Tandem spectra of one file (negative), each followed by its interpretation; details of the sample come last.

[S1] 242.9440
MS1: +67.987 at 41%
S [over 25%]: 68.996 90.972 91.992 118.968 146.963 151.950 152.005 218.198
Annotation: Likely inorganic or metal-containing ion. (p = 0.80). Retention 20.2 min. Energy setting: 53.

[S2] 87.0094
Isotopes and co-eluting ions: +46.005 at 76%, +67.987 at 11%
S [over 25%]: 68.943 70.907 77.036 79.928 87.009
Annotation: Likely inorganic or metal-containing ion. (p = 0.65). Retention 25.2 min. Energy setting: 53.

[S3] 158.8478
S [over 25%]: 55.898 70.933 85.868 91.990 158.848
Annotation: Likely inorganic or metal-containing ion. (p = 0.65). Retention 25.8 min. Energy setting: 53.

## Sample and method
Mass spectrometer: Thermo Q Exactive Orbitrap
Study design: Tests whether hypothalamic signalling changes the gut environment. Male mice received intracerebroventricular leptin or saline, and duodenal content was profiled by metabolomics four hours later.
Run type: pooled QC
Sample: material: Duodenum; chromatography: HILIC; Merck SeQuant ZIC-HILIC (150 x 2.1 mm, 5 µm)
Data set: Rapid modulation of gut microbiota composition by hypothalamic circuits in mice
